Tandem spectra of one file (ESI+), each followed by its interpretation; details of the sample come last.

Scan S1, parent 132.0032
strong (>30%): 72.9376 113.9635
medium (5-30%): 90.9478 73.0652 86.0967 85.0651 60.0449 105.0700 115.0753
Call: Unknown. It comes off at 2.3 min.

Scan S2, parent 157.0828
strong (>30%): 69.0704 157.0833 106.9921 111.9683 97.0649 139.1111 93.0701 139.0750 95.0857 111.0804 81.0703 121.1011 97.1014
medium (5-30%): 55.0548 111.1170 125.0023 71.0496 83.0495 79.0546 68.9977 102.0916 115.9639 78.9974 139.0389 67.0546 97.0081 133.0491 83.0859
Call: Ion formula probably C6H14NaO3+. A better scan would help confirm this. It comes off at 2.3 min.

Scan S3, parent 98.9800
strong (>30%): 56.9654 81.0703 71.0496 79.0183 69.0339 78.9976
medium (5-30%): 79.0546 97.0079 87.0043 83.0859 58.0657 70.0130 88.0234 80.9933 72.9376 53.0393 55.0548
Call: Unassigned. It comes off at 2.3 min.

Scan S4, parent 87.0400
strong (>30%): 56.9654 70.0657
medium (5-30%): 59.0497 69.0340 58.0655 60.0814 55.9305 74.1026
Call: No annotation. It comes off at 2.3 min.

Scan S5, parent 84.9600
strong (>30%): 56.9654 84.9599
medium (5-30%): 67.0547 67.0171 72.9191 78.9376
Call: Losses from the precursor: CO to 56.9654. It comes off at 2.3 min.

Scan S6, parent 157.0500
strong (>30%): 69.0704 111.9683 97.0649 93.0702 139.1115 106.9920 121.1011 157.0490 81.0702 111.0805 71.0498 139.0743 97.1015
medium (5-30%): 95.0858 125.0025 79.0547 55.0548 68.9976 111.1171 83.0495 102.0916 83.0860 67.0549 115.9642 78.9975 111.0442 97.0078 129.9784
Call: Ion formula probably C7H9O4+. A better scan would help confirm this. It comes off at 2.3 min.

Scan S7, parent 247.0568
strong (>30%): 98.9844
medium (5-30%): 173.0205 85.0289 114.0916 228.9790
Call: [M+H]+ of C6H15O8P, probably glycero-3-phospho-(1'-glycerol), O=P(O)(OCC(O)CO)OCC(O)CO. It comes off at 2.3 min.
Ranked candidates for C6H15O8P [M+H]+: glycero-3-phospho-(1'-glycerol), O=P(O)(OCC(O)CO)OCC(O)CO 70%; O=P(O)(OCC(O)CO)OC(CO)CO 4%; something else 26%
Peak formulas, by exact mass: 85.0289 C4H5O2+ (loss of C2H11O6P); 98.9844 H4O4P+ (loss of C6H12O4); 173.0205 C3H10O6P+ (loss of C3H6O2)

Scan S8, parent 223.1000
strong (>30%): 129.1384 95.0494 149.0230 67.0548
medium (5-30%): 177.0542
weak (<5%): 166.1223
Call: Low-mass fragments fit 67.0548 C5H7+. It comes off at 2.4 min.

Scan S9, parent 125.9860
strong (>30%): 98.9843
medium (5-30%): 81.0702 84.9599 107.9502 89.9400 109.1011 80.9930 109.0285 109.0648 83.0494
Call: No annotation. It comes off at 2.4 min.

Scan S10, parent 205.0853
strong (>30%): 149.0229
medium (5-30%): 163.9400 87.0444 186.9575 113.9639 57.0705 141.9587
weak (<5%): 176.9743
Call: Tentatively Monobutyl phthalate, CCCCOC(=O)c1ccccc1C(=O)O or a related isomer (C12H14O4, [M+H-H2O]+). Class: Benzene and substituted derivatives. It comes off at 2.4 min.
Ranked candidates for C12H14O4 [M+H-H2O]+: Monobutyl phthalate, CCCCOC(=O)c1ccccc1C(=O)O 29%; something else 71%
Peak formulas, by exact mass: 57.0705 C4H9+ (loss of C8H4O3); 87.0444 C4H7O2+ (loss of C8H6O); 149.0229 C8H5O3+ (loss of C4H8)

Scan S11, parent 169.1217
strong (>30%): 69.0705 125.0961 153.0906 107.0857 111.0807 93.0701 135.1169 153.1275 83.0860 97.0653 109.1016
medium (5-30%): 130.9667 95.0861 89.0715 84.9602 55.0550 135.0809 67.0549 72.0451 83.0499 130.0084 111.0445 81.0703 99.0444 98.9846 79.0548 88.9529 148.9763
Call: Ion C10H17O2+, likely [M+H]+ of C10H16O2; structure open. It comes off at 2.4 min.
Peak formulas, by exact mass: 55.0550 C4H7+ (loss of C6H10O2); 67.0549 C5H7+ (loss of C5H10O2); 69.0705 C5H9+ (loss of C5H8O2); 79.0548 C6H7+ (loss of C4H10O2); 81.0703 C6H9+ (loss of C4H8O2); 83.0499 C5H7O+ (loss of C5H10O); 83.0860 C6H11+ (loss of C4H6O2); 93.0701 C7H9+ (loss of C3H8O2); 95.0861 C7H11+ (loss of C3H6O2); 97.0653 C6H9O+ (loss of C4H8O); 99.0444 C5H7O2+ (loss of C5H10); 107.0857 C8H11+ (loss of C2H6O2); 109.1016 C8H13+ (loss of C2H4O2); 111.0445 C6H7O2+ (loss of C4H10); 111.0807 C7H11O+ (loss of C3H6O); 125.0961 C8H13O+ (loss of C2H4O); 135.0809 C9H11O+ (loss of CH6O); 153.0906 C9H13O2+ (loss of CH4)

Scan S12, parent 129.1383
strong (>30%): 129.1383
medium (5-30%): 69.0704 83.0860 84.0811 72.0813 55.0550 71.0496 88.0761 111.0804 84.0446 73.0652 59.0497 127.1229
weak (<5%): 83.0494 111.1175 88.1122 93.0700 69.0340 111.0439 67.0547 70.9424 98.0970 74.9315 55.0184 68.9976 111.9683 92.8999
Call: Ion C7H17N2+, likely [M+H]+ of C7H16N2; structure open. It comes off at 2.4 min.
Peak formulas, by exact mass: 55.0550 C4H7+ (loss of C3H10N2); 67.0547 C5H7+ (loss of C2H10N2); 69.0704 C5H9+ (loss of C2H8N2); 72.0813 C4H10N+ (loss of C3H7N); 83.0860 C6H11+ (loss of CH6N2); 84.0811 C5H10N+ (loss of C2H7N); 88.1122 C5H14N+ (loss of C2H3N); 98.0970 C6H12N+ (loss of CH5N); 129.1383 C7H17N2+ (precursor)

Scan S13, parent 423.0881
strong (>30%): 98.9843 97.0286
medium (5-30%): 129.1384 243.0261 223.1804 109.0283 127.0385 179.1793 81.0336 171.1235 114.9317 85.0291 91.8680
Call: Ion C12H24O14P+, likely [M+H]+ of C12H23O14P; structure open. It comes off at 2.4 min.
Peak formulas, by exact mass: 81.0336 C5H5O+; 85.0291 C4H5O2+; 97.0286 C5H5O2+; 98.9843 H4O4P+; 109.0283 C6H5O2+; 127.0385 C6H7O3+; 243.0261 C6H12O8P+ (loss of C6H12O6)

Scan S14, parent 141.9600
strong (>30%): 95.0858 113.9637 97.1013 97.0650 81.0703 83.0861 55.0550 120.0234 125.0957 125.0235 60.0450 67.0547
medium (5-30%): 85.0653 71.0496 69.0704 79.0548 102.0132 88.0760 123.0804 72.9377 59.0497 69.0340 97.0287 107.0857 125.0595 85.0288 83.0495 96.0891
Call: Not annotated. It comes off at 2.4 min.

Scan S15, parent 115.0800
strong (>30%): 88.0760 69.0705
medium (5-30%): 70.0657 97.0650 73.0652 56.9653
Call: Not annotated. It comes off at 2.4 min.

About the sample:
The study covers: Bacteria, Fungi
Instrument: Q Exactive Plus
Sample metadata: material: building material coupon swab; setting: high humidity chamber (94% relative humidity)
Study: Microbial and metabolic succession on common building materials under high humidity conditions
Tags: metabolomics, built environment
Repository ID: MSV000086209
